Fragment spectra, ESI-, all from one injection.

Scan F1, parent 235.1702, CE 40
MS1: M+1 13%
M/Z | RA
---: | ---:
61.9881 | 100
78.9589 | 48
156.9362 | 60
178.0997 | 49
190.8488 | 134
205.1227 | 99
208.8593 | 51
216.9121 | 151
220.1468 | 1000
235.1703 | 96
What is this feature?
Tentative formulas, best first: C15H23O2- (score 0.81, explains 41%). Eluted at 7.9 min.

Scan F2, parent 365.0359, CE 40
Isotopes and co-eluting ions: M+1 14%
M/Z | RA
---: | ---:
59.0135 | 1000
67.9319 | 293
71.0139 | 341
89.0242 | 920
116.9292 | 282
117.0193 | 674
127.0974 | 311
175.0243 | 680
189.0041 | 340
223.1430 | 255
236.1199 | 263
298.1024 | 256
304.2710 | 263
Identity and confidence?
Best ion formula, uncertain: C12H13O13-. Estimated probability 0.54. Eluted at 8.3 min.
Fragment ions: m/z 189.0041 C6H5O7-; m/z 175.0243 C6H7O6-; m/z 117.0193 C4H5O4-; m/z 89.0242 C3H5O3-; m/z 71.0139 C3H3O2-; m/z 59.0135 C2H3O2-

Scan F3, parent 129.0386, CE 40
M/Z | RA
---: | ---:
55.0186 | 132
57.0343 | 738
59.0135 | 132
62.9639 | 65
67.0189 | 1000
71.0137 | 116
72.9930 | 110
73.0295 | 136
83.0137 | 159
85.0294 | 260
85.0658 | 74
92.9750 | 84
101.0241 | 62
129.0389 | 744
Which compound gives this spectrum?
Ion formula C5H6NO3-; adduct and structure open. What was isolated is the M+1 isotope of that ion. Estimated probability 0.97. The spectrum may be mixed. Eluted at 8.3 min.

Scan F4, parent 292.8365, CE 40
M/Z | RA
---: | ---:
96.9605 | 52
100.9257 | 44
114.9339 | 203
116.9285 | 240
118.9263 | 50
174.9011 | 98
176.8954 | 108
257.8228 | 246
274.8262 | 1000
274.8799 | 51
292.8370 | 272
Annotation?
Likely inorganic or metal-containing ion. Estimated probability 0.80. Eluted at 8.0 min.

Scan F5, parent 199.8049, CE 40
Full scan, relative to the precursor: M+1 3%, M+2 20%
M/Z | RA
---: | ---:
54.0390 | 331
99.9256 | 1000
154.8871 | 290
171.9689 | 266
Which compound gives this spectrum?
Likely inorganic or metal-containing ion. Estimated probability 0.65. Eluted at 7.9 min.

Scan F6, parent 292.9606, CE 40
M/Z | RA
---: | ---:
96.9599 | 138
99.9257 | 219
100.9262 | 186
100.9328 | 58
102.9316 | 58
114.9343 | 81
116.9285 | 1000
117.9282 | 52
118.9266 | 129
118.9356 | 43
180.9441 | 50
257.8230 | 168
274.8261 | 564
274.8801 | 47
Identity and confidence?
Likely inorganic or metal-containing ion. Estimated probability 0.65. The spectrum may be mixed. Eluted at 8.2 min.

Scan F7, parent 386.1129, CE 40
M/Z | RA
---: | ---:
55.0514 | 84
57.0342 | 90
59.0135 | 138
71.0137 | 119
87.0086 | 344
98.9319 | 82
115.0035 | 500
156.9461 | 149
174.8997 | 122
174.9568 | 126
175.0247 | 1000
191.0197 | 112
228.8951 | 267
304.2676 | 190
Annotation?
Low-mass fragments fit 115.0035 C4H3O4-, 87.0086 C3H3O3-, 71.0137 C3H3O2-, 59.0135 C2H3O2-, 57.0342 C3H5O-. Eluted at 8.3 min.

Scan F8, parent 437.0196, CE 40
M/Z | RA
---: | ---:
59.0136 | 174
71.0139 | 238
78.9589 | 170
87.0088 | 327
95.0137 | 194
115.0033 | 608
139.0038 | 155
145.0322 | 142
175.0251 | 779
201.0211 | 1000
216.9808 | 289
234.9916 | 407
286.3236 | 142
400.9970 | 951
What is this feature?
Low-mass fragments fit 115.0033 C4H3O4-, 95.0137 C5H3O2-, 87.0088 C3H3O3-, 71.0139 C3H3O2-, 59.0136 C2H3O2-. Eluted at 8.3 min.

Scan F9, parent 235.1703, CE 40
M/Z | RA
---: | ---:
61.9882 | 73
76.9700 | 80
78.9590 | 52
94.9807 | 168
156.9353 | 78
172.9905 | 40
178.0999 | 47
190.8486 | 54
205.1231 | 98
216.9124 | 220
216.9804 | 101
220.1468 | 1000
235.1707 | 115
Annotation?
Tentative formulas, best first: C15H23O2- (score 0.40, explains 34%). The spectrum may be mixed. Eluted at 8.3 min.

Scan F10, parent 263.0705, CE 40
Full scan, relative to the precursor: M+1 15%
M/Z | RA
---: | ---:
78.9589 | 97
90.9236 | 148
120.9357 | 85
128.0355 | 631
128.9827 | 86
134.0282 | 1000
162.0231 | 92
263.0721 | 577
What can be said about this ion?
Precursor loses C5H7NO3 to 134.0282. Tentative formulas, best first: C9H15N2O5S- (score 0.88, explains 71%). Top candidate: [M-H]- of C9H16N2O5S. Assuming C9H15N2O5S-: peaks explained: 162.0231 C5H8NO3S-, 134.0282 C4H8NO2S-, 128.9827 C4HO5-, 128.0355 C5H6NO3-. Eluted at 8.3 min.

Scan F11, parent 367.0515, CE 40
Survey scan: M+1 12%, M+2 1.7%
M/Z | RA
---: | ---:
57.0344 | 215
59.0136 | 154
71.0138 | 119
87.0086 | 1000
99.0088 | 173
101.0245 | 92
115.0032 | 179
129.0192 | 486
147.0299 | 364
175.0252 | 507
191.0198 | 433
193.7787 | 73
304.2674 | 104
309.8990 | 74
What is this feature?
Ion formula C12H15O13-; adduct and structure open. This scan alone may not settle the call. Estimated probability 0.96. Eluted at 8.4 min.
Fragment ions: m/z 191.0198 C6H7O7-; m/z 175.0252 C6H7O6-; m/z 147.0299 C5H7O5-; m/z 129.0192 C5H5O4-; m/z 115.0032 C4H3O4-; m/z 101.0245 C4H5O3-; m/z 99.0088 C4H3O3-; m/z 87.0086 C3H3O3-; m/z 71.0138 C3H3O2-; m/z 59.0136 C2H3O2-; m/z 57.0344 C3H5O-

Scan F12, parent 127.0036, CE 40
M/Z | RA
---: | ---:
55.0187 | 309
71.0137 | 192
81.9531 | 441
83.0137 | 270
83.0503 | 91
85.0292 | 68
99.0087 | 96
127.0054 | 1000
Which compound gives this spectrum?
Precursor loses CO2 to 83.0137. Low-mass fragments fit 99.0087 C4H3O3-, 83.0137 C4H3O2-, 71.0137 C3H3O2-, 55.0187 C3H3O-. The spectrum may be mixed. Eluted at 8.4 min.

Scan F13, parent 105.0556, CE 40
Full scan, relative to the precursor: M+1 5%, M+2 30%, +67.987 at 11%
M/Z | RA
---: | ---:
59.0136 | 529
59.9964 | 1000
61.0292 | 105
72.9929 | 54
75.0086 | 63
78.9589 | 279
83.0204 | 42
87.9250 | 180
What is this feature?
Best ion formula, uncertain: C4H9O3-. This ion alone may not settle the call. Some main peaks are unassigned, so the spectrum may be mixed. Eluted at 8.0 min.

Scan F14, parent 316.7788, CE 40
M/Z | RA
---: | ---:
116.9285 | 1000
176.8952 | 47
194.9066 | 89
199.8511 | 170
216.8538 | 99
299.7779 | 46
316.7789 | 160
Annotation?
Likely inorganic or metal-containing ion. Estimated probability 0.80. Eluted at 7.9 min.

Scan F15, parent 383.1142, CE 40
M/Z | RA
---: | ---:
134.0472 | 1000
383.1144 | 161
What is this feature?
[M-H]- of C14H20N6O5S; probably S-adenosylhomocysteine, Nc1ncnc2c1ncn2C1OC(CSCCC(N)C(=O)O)C(O)C1O or a near isomer. Estimated probability 0.84. The spectrum may be mixed. Eluted at 8.2 min.
Structure candidates for C14H20N6O5S [M-H]-, most likely first: S-adenosylhomocysteine, Nc1ncnc2c1ncn2C1OC(CSCCC(N)C(=O)O)C(O)C1O 0.49; Nc1ncnc2c1ncn2C1OC(C(S)CCC(N)C(=O)O)C(O)C1O 0.05; Nc1ncnc2c1ncn2C1OC(CSCCC(N)OC=O)C(O)C1O 0.03; N=CC(CCSCC1OC(n2cnc3c(N)ncnc32)C(O)C1O)OO 0.03; other 0.40
Fragment ions: m/z 383.1144 C14H19N6O5S- precursor; m/z 134.0472 C5H4N5-

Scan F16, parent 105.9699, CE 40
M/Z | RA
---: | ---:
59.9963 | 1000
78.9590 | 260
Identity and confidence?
Best ion formula, uncertain: CHNO3P-. Some main peaks are unassigned, so the spectrum may be mixed. The spectrum may be mixed. Eluted at 8.2 min.

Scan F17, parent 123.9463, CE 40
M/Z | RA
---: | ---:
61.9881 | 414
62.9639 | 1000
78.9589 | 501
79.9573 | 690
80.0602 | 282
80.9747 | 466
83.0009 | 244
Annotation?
Likely inorganic or metal-containing ion. Estimated probability 0.65. Eluted at 7.9 min.

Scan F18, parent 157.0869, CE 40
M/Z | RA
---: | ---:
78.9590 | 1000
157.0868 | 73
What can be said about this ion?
Ion formula C8H13O3-; adduct and structure open. The spectrum may be mixed. Eluted at 8.3 min.

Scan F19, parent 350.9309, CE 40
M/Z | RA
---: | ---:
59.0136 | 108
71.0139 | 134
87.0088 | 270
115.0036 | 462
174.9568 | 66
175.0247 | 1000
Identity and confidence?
Low-mass fragments fit 115.0036 C4H3O4-, 87.0088 C3H3O3-, 71.0139 C3H3O2-, 59.0136 C2H3O2-. The spectrum may be mixed. Eluted at 8.3 min.

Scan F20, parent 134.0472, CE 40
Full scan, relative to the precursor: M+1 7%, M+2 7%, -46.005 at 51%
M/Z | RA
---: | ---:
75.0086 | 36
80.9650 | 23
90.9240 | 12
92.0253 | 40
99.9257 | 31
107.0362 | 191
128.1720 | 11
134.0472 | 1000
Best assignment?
Ion formula C5H4N5-; adduct and structure open. This scan alone may not settle the call. Estimated probability 0.98. Eluted at 8.1 min.
Fragment ions: m/z 134.0472 C5H4N5- precursor; m/z 107.0362 C4H3N4- (HCN lost); m/z 92.0253 C4H2N3- (CH2N2 lost)

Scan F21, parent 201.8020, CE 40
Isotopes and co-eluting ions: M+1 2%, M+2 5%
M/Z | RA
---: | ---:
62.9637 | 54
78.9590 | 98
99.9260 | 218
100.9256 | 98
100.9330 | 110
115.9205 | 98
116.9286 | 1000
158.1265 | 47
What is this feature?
Likely inorganic or metal-containing ion. Estimated probability 0.80. Eluted at 7.9 min.

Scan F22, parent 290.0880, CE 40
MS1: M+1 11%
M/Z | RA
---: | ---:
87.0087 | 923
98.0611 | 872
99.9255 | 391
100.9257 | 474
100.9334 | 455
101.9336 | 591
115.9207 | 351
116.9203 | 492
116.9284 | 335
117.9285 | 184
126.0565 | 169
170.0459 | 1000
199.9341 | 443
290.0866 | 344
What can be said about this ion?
Likely formula C11H17NO8 ([M-H]-, ion C11H16NO8-). Eluted at 8.0 min.

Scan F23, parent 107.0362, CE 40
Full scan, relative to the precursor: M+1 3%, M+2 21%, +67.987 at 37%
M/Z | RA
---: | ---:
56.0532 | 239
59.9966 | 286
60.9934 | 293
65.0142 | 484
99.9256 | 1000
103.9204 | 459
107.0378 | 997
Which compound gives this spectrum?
Best ion formula, uncertain: C4H3N4-. Eluted at 7.9 min.

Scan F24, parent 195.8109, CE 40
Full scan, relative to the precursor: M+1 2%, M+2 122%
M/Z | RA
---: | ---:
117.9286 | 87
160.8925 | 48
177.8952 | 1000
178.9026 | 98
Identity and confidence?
Likely inorganic or metal-containing ion. Estimated probability 0.80. Eluted at 7.9 min.

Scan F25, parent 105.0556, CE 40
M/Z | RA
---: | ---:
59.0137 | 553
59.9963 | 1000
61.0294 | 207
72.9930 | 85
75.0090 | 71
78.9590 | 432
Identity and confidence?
Ion formula C4H9O3-; adduct and structure open. Some main peaks are unassigned, so the spectrum may be mixed. Eluted at 8.4 min.

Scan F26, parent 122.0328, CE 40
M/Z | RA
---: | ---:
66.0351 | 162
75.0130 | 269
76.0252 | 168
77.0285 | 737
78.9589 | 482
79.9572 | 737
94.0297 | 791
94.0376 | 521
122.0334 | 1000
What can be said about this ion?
Precursor loses CO to 94.0376. Eluted at 8.5 min.

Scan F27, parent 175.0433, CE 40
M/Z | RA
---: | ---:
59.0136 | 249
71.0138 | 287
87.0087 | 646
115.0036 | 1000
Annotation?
Low-mass fragments fit 87.0087 C3H3O3-, 71.0138 C3H3O2-, 59.0136 C2H3O2-. The spectrum may be mixed. Eluted at 8.3 min.

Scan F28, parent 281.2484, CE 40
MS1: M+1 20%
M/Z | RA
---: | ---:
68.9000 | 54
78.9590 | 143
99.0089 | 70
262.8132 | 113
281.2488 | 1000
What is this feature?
Ion formula C18H33O2-; adduct and structure open. Eluted at 8.2 min.

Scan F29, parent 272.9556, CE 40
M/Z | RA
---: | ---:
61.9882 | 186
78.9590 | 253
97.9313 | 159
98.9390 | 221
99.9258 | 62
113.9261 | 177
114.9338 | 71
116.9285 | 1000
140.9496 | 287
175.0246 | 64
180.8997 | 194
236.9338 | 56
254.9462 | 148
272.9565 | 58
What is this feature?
Likely inorganic or metal-containing ion. Estimated probability 0.65. The spectrum may be mixed. Eluted at 8.3 min.

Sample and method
Mass spectrometer: Thermo Q Exactive HF-X Orbitrap
Study design: Untargeted metabolomics of mouse cortex and hippocampus compares normal daily sleep, rebound sleep after gentle sleep deprivation, and sickness sleep after LPS injection. All samples were collected at the same time of day to remove circadian effects.
Preparation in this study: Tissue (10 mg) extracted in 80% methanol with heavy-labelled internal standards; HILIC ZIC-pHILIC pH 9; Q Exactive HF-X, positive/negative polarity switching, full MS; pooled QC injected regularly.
Run type: pooled QC
Method: data-dependent MS/MS, negative mode
Sample: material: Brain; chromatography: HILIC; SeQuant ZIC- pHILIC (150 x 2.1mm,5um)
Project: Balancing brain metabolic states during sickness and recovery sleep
